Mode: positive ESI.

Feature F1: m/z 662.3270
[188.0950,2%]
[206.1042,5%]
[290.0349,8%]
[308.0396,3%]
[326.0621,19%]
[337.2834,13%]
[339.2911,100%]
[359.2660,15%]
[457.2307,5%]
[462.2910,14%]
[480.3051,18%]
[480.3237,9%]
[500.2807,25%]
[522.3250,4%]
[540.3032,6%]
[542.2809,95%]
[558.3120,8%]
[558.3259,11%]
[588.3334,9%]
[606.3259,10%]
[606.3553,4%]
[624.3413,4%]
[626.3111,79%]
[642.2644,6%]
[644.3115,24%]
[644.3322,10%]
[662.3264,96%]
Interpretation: Mass differences fit 2 H2O to 626.3111, C6H10O5 to 500.2807. Eluted at 3.6 min.

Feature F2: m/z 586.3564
[159.0274,22%] "C6H7O5+"
[291.0721,100%]
[339.2720,7%]
[357.2723,4%]
[515.2852,7%] "C26H43O10+"
[515.3103,35%]
[533.3168,8%]
Interpretation: Best ion formula, uncertain: C30H52NO10+. Eluted at 3.5 min.

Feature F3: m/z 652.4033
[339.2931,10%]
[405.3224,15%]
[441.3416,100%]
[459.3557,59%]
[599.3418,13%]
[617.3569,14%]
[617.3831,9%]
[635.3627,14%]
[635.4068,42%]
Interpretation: Tentative formulas, best first: C35H58NO10+ 0.10. Eluted at 3.4 min.

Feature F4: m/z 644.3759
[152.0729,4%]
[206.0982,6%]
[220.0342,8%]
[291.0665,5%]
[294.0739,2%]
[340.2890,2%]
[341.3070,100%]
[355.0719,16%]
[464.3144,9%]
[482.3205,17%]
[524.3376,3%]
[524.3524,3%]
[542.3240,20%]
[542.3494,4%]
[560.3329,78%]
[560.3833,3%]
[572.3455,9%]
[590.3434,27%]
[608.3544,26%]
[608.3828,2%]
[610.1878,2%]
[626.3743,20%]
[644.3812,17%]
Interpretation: Mass differences fit 2 H2O to 608.3544, 3 H2O to 590.3434, C6H10O5 to 482.3205. Eluted at 3.5 min.

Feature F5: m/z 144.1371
[41.0383,17%] "C3H5+"
[43.0169,10%] "C2H3O+"
[44.0492,11%] "C2H6N+"
[45.0566,5%]
[57.0697,29%] "C4H9+"
[60.0810,39%] "C3H10N+"
[65.0422,12%]
[67.0543,100%] "C5H7+"
[84.0442,3%]
[85.0679,36%]
[97.0734,11%]
[144.1373,4%] "precursor"
Interpretation: Ion C8H18NO+, likely [M]+ of C8H18NO; structure open. Eluted at 3.5 min.
Structure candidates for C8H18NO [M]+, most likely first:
trimethyl(oxolan-2-ylmethyl)azanium, C[N+](C)(C)CC1CCCO1, p=0.08
trimethyl(5-oxopentyl)azanium, C[N+](C)(C)CCCCC=O, p=0.03
none of these, p=0.89

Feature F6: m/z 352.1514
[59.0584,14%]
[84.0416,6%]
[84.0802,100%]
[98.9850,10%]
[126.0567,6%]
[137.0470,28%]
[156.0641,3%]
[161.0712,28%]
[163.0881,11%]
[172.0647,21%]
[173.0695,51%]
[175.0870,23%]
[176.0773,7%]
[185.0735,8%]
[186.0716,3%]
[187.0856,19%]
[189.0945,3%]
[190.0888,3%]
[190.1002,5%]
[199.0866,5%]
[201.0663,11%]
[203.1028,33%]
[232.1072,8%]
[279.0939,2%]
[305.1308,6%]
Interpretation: Fragments with one fitting formula: 84.0802 C5H10N+, 59.0584 C2H7N2+. Commonly read as 84.0802 (lysine or pipecolate immonium), though other structures fit. Eluted at 3.5 min.

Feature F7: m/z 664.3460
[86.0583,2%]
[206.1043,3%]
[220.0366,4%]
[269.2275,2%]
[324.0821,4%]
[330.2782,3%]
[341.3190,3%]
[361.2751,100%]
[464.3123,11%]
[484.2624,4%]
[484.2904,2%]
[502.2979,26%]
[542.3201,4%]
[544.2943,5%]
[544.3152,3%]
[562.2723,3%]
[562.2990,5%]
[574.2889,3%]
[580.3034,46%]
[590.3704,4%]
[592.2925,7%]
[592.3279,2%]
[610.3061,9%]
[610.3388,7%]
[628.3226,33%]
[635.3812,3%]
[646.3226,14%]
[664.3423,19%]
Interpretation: Tentative formulas, best first: C31H54NO14+ 0.09. Mass differences fit 2 H2O to 628.3226, C6H10O5 to 502.2979. Eluted at 3.5 min.

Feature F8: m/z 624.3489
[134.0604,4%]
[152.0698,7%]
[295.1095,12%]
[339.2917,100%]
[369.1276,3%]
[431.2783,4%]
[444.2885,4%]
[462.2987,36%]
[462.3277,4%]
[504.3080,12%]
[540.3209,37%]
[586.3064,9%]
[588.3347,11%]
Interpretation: Tentative formulas, best first: C36H50NO8+ 0.19. Mass differences fit C6H10O5 to 462.2987. Eluted at 3.5 min.

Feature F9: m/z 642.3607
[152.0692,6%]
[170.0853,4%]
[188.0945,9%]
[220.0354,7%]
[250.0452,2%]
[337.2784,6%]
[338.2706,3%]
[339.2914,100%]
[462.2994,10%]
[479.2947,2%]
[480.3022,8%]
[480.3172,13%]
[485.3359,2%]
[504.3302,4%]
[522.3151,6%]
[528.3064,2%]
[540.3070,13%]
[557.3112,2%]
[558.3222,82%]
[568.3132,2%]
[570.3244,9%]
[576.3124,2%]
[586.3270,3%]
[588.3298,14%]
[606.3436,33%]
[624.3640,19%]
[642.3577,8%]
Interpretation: Mass differences fit 2 H2O to 606.3436, 3 H2O to 588.3298, C6H12O6 to 462.2994. Eluted at 3.5 min.

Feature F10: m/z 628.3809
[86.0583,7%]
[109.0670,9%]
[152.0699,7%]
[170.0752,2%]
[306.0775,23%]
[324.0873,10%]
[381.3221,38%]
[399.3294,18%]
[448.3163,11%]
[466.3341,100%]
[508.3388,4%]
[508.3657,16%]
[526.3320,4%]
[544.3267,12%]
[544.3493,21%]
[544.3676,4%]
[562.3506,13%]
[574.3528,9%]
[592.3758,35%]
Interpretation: Tentative formulas, best first: C36H54NO8+ 0.12. Mass differences fit C6H10O5 to 466.3341, C6H12O6 to 448.3163. Fragments with one fitting formula: 86.0583 C4H8NO+. Eluted at 3.5 min.

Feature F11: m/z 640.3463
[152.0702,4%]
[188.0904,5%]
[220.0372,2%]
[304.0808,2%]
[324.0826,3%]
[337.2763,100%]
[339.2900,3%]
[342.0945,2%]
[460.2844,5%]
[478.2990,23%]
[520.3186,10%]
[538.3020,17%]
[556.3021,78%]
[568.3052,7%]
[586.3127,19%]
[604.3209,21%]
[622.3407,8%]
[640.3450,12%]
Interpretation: Tentative formulas, best first: C36H50NO9+ 0.13. Mass differences fit 2 H2O to 604.3209, 3 H2O to 586.3127, C6H10O5 to 478.2990. Eluted at 3.5 min.

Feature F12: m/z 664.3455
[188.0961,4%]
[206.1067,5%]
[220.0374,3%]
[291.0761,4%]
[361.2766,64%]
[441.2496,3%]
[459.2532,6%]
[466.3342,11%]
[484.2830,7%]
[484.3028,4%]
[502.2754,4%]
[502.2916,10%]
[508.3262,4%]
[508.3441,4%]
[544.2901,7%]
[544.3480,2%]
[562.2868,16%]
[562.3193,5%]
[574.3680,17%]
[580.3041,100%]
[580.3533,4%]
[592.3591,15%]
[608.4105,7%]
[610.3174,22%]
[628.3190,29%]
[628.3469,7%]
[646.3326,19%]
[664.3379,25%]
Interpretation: Tentative formulas, best first: C38H50NO9+ 0.57; C31H55NO12P+ 0.24. Top candidate: [M+H]+ of C38H49NO9. Under C38H50NO9+: fragments: 646.3326 C38H48NO8+, 628.3190 C38H46NO7+, 610.3174 C38H44NO6+, 592.3591 C36H50NO6+, 580.3041 C37H42NO5+, 562.3193 C34H44NO6+, 562.2868 C37H40NO4+, 544.2901 C30H42NO8+, 502.2916 C32H40NO4+, 466.3342 C30H44NO3+. Mass differences fit H2O to 646.3326, 3 H2O to 610.3174. Eluted at 3.5 min.

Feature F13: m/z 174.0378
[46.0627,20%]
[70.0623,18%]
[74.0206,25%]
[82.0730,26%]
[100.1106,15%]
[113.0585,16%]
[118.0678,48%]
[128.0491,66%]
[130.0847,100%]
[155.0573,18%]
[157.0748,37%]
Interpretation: Composition C5H5N5NaO+; not identified further. This ion alone may not settle the call. Eluted at 3.6 min.

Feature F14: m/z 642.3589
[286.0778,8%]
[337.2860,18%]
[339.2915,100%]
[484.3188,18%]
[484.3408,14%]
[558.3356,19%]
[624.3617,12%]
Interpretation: Tentative formulas, best first: C36H52NO9+ 0.22; C29H56NO14+ 0.08. Eluted at 3.4 min.

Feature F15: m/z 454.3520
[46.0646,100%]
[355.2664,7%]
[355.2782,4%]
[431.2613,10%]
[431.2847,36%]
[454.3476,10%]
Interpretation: Best ion formula, uncertain: C26H48NO5+. Class: Steroids and steroid derivatives. A better scan would help confirm this. Eluted at 3.6 min.

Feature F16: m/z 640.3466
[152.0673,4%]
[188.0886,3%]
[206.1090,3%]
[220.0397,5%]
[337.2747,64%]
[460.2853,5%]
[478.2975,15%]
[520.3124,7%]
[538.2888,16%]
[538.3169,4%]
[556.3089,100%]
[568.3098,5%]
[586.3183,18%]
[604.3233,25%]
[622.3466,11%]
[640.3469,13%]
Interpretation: Tentative formulas, best first: C29H54NO14+ 0.16. Mass differences fit 2 H2O to 604.3233, 3 H2O to 586.3183, C6H10O5 to 478.2975. Eluted at 3.5 min.

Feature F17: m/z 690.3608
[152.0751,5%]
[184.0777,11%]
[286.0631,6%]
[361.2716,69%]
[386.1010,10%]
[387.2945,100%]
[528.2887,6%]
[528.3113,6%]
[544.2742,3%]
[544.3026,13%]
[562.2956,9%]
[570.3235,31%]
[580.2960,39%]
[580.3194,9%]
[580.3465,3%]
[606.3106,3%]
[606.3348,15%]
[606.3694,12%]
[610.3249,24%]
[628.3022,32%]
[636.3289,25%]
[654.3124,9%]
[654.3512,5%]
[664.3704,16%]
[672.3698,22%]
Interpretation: Tentative formulas, best first: C40H52NO9+ 0.09. Mass differences fit 3 H2O to 636.3289, C6H10O4 to 544.3026. Eluted at 3.5 min.

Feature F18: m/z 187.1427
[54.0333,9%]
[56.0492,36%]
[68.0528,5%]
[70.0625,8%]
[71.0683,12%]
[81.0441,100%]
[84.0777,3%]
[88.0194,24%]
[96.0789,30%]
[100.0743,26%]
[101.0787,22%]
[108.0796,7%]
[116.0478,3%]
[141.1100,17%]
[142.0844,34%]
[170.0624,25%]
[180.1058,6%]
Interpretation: Tentative formulas, best first: C9H19N2O2+ 0.52. Top candidate: [M+H]+ of C9H18N2O2. Under C9H19N2O2+: peaks explained: 142.0844 C7H12NO2+, 108.0796 C7H10N+, 100.0743 C5H10NO+, 96.0789 C6H10N+, 81.0441 C4H5N2+, 56.0492 C3H6N+, 54.0333 C3H4N+. Mass differences fit C2H7N to 142.0844, C3H9NO2 to 96.0789. Eluted at 3.5 min.

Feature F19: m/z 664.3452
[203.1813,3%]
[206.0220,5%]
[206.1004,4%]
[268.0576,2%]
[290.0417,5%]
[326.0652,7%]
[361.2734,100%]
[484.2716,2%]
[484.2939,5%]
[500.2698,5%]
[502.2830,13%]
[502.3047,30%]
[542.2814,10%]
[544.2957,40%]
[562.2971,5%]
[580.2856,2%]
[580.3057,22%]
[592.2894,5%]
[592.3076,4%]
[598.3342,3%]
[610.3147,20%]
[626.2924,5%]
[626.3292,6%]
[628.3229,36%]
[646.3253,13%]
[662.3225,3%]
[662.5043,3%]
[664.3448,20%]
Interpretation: Tentative formulas, best first: C38H50NO9+ 0.18. Mass differences fit 2 H2O to 628.3229, 3 H2O to 610.3147. Eluted at 3.6 min.

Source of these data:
Study design: Metabolites in vinegar were profiled by UPLC-QTOF-MS.
Preparation in this study: UPLC-QTOF-MS of vinegar, positive mode.
This injection: method: positive mode UPLC-QTOF; run type: pooled QC
Study: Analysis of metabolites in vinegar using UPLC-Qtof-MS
